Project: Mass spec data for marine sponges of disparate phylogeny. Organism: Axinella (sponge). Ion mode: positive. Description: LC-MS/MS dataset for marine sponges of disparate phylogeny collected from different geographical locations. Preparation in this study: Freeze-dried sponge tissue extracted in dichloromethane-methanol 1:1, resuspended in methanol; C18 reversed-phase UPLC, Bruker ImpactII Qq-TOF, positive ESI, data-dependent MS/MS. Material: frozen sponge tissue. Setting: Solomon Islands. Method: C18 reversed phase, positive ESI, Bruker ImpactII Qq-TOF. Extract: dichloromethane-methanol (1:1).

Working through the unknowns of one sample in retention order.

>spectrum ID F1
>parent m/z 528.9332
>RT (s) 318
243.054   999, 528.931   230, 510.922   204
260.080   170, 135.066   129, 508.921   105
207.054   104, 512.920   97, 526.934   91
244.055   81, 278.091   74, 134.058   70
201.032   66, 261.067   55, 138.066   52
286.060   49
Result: Mass differences fit H2O to 510.922. Small ions: 138.066 C6H8N3O+. Candidate ion formulas, none certain: C16H12BrFKN2O10+, score 0.13. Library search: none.

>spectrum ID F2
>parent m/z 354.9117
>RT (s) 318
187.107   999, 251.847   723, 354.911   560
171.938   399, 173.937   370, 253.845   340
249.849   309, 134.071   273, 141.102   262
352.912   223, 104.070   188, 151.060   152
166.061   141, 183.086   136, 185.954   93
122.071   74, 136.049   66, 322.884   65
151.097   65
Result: Reads as inorganic or metal-containing ion. This scan alone may not settle the call.

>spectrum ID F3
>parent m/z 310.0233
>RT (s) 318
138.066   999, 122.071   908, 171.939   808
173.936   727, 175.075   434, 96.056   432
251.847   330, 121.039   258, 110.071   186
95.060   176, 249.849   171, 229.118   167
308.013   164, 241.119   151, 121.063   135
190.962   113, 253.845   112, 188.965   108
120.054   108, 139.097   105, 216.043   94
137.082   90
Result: Small ions: 95.060 C5H7N2+. No confident formula. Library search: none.

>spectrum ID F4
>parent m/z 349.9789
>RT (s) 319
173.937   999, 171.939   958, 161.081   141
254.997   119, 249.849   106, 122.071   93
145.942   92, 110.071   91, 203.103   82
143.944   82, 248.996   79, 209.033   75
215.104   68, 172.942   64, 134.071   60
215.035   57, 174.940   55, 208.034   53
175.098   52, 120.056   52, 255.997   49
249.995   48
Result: Reads as iron adduct ion (FeC13H12NO5S+).

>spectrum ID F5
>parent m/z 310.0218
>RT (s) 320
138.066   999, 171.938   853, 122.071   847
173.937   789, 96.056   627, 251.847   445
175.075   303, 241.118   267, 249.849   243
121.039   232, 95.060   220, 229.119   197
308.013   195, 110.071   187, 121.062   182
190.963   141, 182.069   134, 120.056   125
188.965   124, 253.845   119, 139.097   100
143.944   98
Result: Small ions: 120.056 C6H6N3+, 95.060 C5H7N2+. No confident formula. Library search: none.

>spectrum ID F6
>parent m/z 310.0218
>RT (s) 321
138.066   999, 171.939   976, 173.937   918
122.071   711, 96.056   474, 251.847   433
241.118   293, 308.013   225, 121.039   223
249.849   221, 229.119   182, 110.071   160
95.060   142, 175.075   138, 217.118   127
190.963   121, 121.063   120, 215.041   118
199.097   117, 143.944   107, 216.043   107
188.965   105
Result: Small ions: 95.060 C5H7N2+. No confident formula. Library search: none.

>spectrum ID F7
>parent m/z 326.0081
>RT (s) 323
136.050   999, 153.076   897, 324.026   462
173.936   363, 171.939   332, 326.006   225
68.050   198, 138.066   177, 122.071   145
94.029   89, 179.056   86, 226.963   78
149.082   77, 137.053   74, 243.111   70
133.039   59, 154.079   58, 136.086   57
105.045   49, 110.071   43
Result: Small ions: 122.071 C6H8N3+, 68.050 C4H6N+. No confident formula. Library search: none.

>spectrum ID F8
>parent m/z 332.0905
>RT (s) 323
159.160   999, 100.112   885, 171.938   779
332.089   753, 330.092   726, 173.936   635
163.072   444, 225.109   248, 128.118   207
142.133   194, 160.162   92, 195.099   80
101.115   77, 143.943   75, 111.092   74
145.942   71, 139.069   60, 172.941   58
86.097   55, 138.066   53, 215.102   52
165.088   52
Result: Small ions: 142.133 C7H16N3+, 138.066 C6H8N3O+, 128.118 C6H14N3+, 111.092 C6H11N2+, 100.112 C6H14N+, 86.097 C5H12N+. No confident formula. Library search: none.

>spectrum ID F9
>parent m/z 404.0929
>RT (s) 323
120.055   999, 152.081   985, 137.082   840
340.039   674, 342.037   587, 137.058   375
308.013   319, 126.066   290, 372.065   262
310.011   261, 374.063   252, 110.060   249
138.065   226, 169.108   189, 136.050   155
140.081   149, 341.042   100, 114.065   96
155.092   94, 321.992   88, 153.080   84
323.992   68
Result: Mass differences fit CH4O to 372.065. Small ions: 155.092 C6H11N4O+, 140.081 C6H10N3O+, 126.066 C5H8N3O+, 120.055 C6H6N3+, 114.065 C4H8N3O+. No confident formula. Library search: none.

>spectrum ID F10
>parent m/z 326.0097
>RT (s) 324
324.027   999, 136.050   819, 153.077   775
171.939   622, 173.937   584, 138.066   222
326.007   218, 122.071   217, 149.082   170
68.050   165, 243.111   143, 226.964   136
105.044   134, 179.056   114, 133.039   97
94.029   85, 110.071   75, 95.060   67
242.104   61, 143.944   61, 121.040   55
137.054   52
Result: Small ions: 122.071 C6H8N3+, 110.071 C5H8N3+, 105.044 C6H5N2+, 95.060 C5H7N2+, 68.050 C4H6N+. No confident formula. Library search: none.

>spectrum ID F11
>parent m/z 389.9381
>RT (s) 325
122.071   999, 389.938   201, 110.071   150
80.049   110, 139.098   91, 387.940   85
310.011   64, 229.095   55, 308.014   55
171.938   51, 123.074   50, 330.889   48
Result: Reads as inorganic or metal-containing ion. This scan alone may not settle the call.

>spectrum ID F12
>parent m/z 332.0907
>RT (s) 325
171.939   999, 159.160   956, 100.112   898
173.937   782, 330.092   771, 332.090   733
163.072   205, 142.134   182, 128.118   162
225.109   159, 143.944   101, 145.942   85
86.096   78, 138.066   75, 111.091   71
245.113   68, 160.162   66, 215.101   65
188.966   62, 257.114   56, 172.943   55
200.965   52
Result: Small ions: 142.134 C7H16N3+, 138.066 C6H8N3O+, 128.118 C6H14N3+, 111.091 C6H11N2+, 100.112 C6H14N+, 86.096 C5H12N+. No confident formula. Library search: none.

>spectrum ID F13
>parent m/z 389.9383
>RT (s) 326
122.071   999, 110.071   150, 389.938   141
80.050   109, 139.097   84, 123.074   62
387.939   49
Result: Reads as inorganic or metal-containing ion. This scan alone may not settle the call.

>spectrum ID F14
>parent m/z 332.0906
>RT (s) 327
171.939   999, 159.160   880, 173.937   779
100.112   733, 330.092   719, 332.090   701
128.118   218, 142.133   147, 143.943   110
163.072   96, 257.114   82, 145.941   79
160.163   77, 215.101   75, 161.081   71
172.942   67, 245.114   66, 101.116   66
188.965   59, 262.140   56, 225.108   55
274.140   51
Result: Small ions: 142.133 C7H16N3+, 128.118 C6H14N3+, 100.112 C6H14N+. No confident formula. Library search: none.

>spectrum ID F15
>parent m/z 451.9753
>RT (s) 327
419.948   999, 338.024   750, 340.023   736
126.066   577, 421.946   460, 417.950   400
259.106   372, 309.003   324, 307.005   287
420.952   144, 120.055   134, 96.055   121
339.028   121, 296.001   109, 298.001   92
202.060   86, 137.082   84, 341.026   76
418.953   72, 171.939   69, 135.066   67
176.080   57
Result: Mass differences fit CH4O to 419.948. Small ions: 126.066 C5H8N3O+, 120.055 C6H6N3+, 96.055 C4H6N3+. No confident formula. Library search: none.
